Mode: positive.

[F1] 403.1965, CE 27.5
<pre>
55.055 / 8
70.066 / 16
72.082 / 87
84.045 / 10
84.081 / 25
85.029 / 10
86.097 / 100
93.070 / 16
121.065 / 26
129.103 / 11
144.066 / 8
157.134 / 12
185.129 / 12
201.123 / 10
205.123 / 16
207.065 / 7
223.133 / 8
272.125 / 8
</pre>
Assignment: Fragments with one fitting formula: 157.134 C8H17N2O+, 144.066 C6H10NO3+, 129.103 C6H13N2O+, 121.065 C8H9O+, 93.070 C7H9+, 85.029 C4H5O2+. No formula scored well. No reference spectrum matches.

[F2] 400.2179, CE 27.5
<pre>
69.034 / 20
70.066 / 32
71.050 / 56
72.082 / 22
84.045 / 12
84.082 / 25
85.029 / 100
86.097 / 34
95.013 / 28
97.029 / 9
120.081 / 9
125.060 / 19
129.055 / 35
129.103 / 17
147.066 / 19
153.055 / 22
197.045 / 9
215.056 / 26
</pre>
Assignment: Fragments with one fitting formula: 153.055 C8H9O3+, 147.066 C6H11O4+, 129.103 C6H13N2O+, 129.055 C6H9O3+, 125.060 C7H9O2+, 120.081 C8H10N+, 97.029 C5H5O2+, 95.013 C5H3O2+, 86.097 C5H12N+. Often a marker: 86.097 (leucine or isoleucine immonium); isomers are possible. No formula scored well. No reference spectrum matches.

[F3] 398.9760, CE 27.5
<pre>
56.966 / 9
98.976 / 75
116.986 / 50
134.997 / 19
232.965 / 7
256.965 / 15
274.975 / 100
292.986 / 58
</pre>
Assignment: Likely inorganic or metal-containing ion.

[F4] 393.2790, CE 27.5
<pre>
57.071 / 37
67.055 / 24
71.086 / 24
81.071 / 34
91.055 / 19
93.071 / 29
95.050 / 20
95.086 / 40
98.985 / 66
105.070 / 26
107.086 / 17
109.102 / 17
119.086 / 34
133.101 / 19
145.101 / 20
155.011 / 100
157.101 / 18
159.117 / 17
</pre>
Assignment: Fragments with one fitting formula: 159.117 C12H15+, 157.101 C12H13+, 145.101 C11H13+, 133.101 C10H13+, 119.086 C9H11+, 109.102 C8H13+, 107.086 C8H11+, 105.070 C8H9+, 95.086 C7H11+, 95.050 C6H7O+, 93.071 C7H9+. No formula scored well. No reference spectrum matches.

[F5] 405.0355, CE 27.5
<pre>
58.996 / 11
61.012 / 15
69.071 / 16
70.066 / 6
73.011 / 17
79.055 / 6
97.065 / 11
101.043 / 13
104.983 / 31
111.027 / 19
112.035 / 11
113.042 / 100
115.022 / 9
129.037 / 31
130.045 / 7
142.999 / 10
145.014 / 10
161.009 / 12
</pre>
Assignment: No formula scored well. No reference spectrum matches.

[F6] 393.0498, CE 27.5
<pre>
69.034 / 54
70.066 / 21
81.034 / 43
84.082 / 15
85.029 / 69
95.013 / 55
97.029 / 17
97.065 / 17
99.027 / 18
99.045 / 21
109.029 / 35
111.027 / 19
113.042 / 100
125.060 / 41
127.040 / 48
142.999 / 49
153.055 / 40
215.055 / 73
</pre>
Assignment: Fragments with one fitting formula: 153.055 C8H9O3+, 127.040 C6H7O3+, 125.060 C7H9O2+, 109.029 C6H5O2+, 99.045 C5H7O2+, 97.065 C6H9O+, 95.013 C5H3O2+. No formula scored well. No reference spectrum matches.

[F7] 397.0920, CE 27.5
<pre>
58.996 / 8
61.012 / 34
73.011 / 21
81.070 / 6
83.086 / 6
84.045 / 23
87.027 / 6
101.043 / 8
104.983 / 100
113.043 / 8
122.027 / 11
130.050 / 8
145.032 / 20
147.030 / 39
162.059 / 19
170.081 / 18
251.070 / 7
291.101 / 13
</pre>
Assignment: Fragments with one fitting formula: 170.081 C8H12NO3+, 130.050 C5H8NO3+, 83.086 C6H11+, 81.070 C6H9+. No formula scored well. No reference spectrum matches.

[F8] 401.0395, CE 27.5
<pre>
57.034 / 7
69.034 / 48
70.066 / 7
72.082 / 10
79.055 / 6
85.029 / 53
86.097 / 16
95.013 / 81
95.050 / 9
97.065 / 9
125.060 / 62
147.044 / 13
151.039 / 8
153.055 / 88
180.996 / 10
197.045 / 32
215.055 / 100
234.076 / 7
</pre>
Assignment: Fragments with one fitting formula: 153.055 C8H9O3+, 125.060 C7H9O2+, 97.065 C6H9O+, 95.050 C6H7O+, 95.013 C5H3O2+, 86.097 C5H12N+. Often a marker: 86.097 (leucine or isoleucine immonium); isomers are possible. No formula scored well. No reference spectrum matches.

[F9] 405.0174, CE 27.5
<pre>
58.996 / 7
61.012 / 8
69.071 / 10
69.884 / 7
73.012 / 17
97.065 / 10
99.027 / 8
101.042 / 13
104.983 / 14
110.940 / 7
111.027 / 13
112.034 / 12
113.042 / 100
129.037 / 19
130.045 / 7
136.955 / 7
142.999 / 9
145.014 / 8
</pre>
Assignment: Ranked ion formulas (unconfirmed): C12H13N4O8S2+ 0.20. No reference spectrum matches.

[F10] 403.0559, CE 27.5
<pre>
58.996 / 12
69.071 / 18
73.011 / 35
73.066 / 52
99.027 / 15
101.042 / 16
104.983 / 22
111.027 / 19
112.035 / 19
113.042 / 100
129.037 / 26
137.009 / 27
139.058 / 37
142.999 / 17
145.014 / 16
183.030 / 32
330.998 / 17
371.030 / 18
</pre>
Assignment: Precursor loses CH4O to 371.030. No formula scored well. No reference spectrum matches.

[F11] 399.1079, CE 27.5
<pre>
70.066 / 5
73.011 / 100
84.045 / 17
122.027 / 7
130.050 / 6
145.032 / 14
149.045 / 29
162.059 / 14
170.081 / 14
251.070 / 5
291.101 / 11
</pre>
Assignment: Tentative composition C14H27N2O5S3+.
Peaks: m/z 70.066 C4H8N+; m/z 73.011 C3H5S+; m/z 84.045 C4H6NO+; m/z 122.027 C3H8NO2S+; m/z 130.050 C5H8NO3+; m/z 145.032 C6H9O2S+; m/z 162.059 C6H12NO2S+; m/z 170.081 C8H12NO3+
Possible structures for C14H26N2O5S3 [M+H]+ (probability): CCCSSC(CC)SCC(NC(=O)CCC(N)C(=O)O)C(=O)O (in silico) (0.17); other (0.83)

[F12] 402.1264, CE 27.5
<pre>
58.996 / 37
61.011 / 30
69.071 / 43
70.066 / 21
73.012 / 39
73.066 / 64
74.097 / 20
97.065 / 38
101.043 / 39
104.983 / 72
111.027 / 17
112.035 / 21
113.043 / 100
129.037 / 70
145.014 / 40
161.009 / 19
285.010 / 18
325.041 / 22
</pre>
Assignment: Fragments with one fitting formula: 97.065 C6H9O+. No formula scored well. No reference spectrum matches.

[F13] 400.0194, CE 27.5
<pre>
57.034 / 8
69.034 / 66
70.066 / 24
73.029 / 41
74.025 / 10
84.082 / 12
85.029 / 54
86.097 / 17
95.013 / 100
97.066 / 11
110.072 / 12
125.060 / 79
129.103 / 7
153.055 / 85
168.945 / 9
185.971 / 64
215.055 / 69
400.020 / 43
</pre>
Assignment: Fragments with one fitting formula: 153.055 C8H9O3+, 129.103 C6H13N2O+, 125.060 C7H9O2+, 110.072 C5H8N3+. No formula scored well. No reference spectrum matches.

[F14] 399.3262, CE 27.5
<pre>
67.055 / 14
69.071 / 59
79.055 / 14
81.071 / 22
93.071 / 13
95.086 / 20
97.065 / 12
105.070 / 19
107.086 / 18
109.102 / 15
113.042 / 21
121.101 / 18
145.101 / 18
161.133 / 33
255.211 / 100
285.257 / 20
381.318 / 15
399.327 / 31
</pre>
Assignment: Likely formula C27H42O2 ([M+H]+, ion C27H43O2+). Likely class: Prenol lipids.
Peaks: m/z 67.055 C5H7+; m/z 69.071 C5H9+; m/z 79.055 C6H7+; m/z 81.071 C6H9+; m/z 93.071 C7H9+; m/z 95.086 C7H11+; m/z 97.065 C6H9O+; m/z 105.070 C8H9+; m/z 107.086 C8H11+; m/z 109.102 C8H13+; m/z 121.101 C9H13+; m/z 145.101 C11H13+; m/z 161.133 C12H17+; m/z 255.211 C19H27+ loss of C8H16O2; m/z 399.327 C27H43O2+ precursor
Possible structures (probability): CC1CCC2(OC1)OC1C=C3C4CCC5CCCCC5(C)C4CCC3(C)C1C2C as [M+H]+ (0.30); Tigogenin, CC1CCC2(OC1)OC1CC3C4CCC5CC(O)CCC5(C)C4CCC3(C)C1C2C as [M+H-H2O]+ (0.20); CC1C2C(CC3C4CC=C5CCCCC5(C)C4CCC32C)OC12CCC(C)(C)O2 as [M+H]+ (0.03); other (0.47)

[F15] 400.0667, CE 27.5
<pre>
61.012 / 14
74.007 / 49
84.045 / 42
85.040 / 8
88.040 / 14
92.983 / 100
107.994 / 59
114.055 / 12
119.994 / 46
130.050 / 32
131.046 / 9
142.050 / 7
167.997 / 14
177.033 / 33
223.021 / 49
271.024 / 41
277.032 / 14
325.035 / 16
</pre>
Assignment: Precursor loses C2H5NO2 to 325.035, C5H7NO3 to 271.024. Fragments with one fitting formula: 142.050 C6H8NO3+, 130.050 C5H8NO3+, 114.055 C5H8NO2+. No formula scored well. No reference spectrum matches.

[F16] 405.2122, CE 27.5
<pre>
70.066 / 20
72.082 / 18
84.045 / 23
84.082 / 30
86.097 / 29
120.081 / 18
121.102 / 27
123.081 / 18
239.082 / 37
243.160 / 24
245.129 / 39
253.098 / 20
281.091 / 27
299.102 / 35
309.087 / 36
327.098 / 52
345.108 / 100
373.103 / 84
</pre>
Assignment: Precursor loses C6H10O5 to 243.160. Fragments with one fitting formula: 123.081 C8H11O+, 121.102 C9H13+, 120.081 C8H10N+. Often a marker: 120.081 (phenylalanine immonium); isomers are possible. No formula scored well. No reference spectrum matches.

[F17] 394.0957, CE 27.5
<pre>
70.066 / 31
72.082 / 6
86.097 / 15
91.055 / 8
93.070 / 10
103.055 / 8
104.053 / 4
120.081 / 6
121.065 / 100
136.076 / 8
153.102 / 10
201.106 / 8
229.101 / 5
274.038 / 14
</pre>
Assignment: Fragments with one fitting formula: 153.102 C8H13N2O+, 136.076 C8H10NO+, 121.065 C8H9O+, 120.081 C8H10N+, 103.055 C8H7+, 93.070 C7H9+. No formula scored well. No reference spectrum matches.

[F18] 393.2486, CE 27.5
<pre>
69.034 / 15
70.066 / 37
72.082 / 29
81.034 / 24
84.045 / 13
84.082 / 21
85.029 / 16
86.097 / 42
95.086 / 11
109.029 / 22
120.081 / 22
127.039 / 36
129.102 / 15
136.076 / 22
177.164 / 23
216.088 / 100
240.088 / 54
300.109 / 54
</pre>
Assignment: Fragments with one fitting formula: 136.076 C8H10NO+, 129.102 C6H13N2O+, 127.039 C6H7O3+, 120.081 C8H10N+, 109.029 C6H5O2+, 95.086 C7H11+. Often a marker: 136.076 (tyrosine immonium), 120.081 (phenylalanine immonium); isomers are possible. No formula scored well. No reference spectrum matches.

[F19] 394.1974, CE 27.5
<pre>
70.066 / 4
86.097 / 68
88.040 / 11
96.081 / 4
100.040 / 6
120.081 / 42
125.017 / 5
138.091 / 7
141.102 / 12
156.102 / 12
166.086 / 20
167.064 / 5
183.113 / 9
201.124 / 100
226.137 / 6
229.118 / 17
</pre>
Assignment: [M+H]+ of C19H27N3O6; a weak lead is Asp-Ile-Phe, CCC(C)C(NC(=O)C(N)CC(=O)O)C(=O)NC(Cc1ccccc1)C(=O)O or something close to it. Likely class: Polypeptides.
Peaks: m/z 70.066 C4H8N+; m/z 86.097 C5H12N+; m/z 88.040 C3H6NO2+; m/z 96.081 C6H10N+; m/z 100.040 C4H6NO2+; m/z 120.081 C8H10N+; m/z 138.091 C8H12NO+; m/z 141.102 C7H13N2O+; m/z 156.102 C8H14NO2+; m/z 166.086 C9H12NO2+; m/z 183.113 C9H15N2O2+; m/z 201.124 C9H17N2O3+ loss of C10H11NO3; m/z 229.118 C10H17N2O4+ loss of C9H11NO2
Possible structures for C19H27N3O6 [M+H]+ (probability): Asp-Ile-Phe, CCC(C)C(NC(=O)C(N)CC(=O)O)C(=O)NC(Cc1ccccc1)C(=O)O (0.51); Asp-Leu-Phe, CC(C)CC(NC(=O)C(N)CC(=O)O)C(=O)NC(Cc1ccccc1)C(=O)O (0.07); other (0.42)

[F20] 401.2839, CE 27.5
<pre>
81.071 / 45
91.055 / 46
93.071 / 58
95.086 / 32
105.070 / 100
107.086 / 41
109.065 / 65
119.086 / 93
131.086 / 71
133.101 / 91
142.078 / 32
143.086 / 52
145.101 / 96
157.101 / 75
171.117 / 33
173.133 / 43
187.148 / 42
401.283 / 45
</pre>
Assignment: Ranked ion formulas (unconfirmed): C29H37O+ 0.86. Assuming C29H37O+: fragments: 187.148 C14H19+, 173.133 C13H17+, 171.117 C13H15+, 157.101 C12H13+, 145.101 C11H13+, 143.086 C11H11+, 133.101 C10H13+, 131.086 C10H11+, 119.086 C9H11+, 109.065 C7H9O+, 107.086 C8H11+, 105.070 C8H9+, 95.086 C7H11+, 93.071 C7H9+, 91.055 C7H7+, 81.071 C6H9+. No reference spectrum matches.

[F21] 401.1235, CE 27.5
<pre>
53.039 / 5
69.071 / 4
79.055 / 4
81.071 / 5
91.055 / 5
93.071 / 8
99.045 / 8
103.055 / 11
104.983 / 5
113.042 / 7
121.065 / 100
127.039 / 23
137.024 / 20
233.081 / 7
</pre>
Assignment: Tentative composition C21H21O8+.
Peaks: m/z 53.039 C4H5+; m/z 69.071 C5H9+; m/z 79.055 C6H7+; m/z 81.071 C6H9+; m/z 91.055 C7H7+; m/z 93.071 C7H9+; m/z 99.045 C5H7O2+; m/z 103.055 C8H7+; m/z 121.065 C8H9O+; m/z 127.039 C6H7O3+; m/z 137.024 C7H5O3+; m/z 233.081 C13H13O4+ loss of C8H8O4

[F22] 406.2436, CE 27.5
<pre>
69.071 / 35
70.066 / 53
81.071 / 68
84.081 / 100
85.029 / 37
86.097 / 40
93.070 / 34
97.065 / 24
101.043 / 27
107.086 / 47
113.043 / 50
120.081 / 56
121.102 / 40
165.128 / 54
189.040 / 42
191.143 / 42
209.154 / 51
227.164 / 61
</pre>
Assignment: Tentative composition C19H36NO8+.
Peaks: m/z 69.071 C5H9+; m/z 81.071 C6H9+; m/z 85.029 C4H5O2+; m/z 93.070 C7H9+; m/z 97.065 C6H9O+; m/z 107.086 C8H11+; m/z 121.102 C9H13+; m/z 165.128 C11H17O+; m/z 189.040 C7H9O6+; m/z 191.143 C13H19O+; m/z 209.154 C13H21O2+ loss of C6H15NO6; m/z 227.164 C13H23O3+ loss of C6H13NO5

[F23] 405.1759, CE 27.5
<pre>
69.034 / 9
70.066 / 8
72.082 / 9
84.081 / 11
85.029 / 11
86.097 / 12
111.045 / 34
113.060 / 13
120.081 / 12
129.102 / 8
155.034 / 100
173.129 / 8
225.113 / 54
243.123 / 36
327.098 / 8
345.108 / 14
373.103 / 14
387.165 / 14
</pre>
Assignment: Precursor loses H2O to 387.165, C6H10O5 to 243.123, C6H12O6 to 225.113. Fragments with one fitting formula: 173.129 C8H17N2O2+, 155.034 C7H7O4+, 129.102 C6H13N2O+, 120.081 C8H10N+, 113.060 C6H9O2+, 111.045 C6H7O2+. No formula scored well. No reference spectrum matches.

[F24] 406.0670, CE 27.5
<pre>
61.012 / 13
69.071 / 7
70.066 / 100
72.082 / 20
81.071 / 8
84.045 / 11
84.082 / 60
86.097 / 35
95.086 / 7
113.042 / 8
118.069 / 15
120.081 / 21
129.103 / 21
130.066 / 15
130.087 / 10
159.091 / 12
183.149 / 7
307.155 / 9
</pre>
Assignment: Fragments with one fitting formula: 130.066 C9H8N+, 129.103 C6H13N2O+, 120.081 C8H10N+, 84.045 C4H6NO+. Often a marker: 130.066 (indole methylene), 120.081 (phenylalanine immonium); isomers are possible. No formula scored well. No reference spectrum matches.

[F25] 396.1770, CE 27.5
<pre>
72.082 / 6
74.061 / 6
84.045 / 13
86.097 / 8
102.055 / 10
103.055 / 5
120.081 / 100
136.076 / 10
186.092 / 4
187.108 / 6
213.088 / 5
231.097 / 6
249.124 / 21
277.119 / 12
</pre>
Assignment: [M+H]+ of C18H25N3O7; a weak lead is Phe-Glu-Thr, CC(O)C(NC(=O)C(CCC(=O)O)NC(=O)C(N)Cc1ccccc1)C(=O)O or something close to it.
Peaks: m/z 72.082 C4H10N+; m/z 74.061 C3H8NO+; m/z 84.045 C4H6NO+; m/z 86.097 C5H12N+; m/z 102.055 C4H8NO2+; m/z 103.055 C8H7+; m/z 120.081 C8H10N+; m/z 136.076 C8H10NO+; m/z 186.092 C12H12NO+; m/z 187.108 C8H15N2O3+; m/z 213.088 C9H13N2O4+ loss of C9H13NO3; m/z 231.097 C9H15N2O5+ loss of C9H11NO2; m/z 249.124 C13H17N2O3+ loss of C5H9NO4; m/z 277.119 C14H17N2O4+ loss of C4H9NO3
Possible structures for C18H25N3O7 [M+H]+ (probability): Phe-Glu-Thr, CC(O)C(NC(=O)C(CCC(=O)O)NC(=O)C(N)Cc1ccccc1)C(=O)O (0.40); Glu-Phe-Thr, CC(O)C(NC(=O)C(Cc1ccccc1)NC(=O)C(N)CCC(=O)O)C(=O)O (0.20); other (0.40)

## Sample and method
Study organism: Allium macrostemon
Mass spectrometer: Q Exactive
Data set: Reference metabolome of Allium macrostemon, several tissues, redundant spectra removed
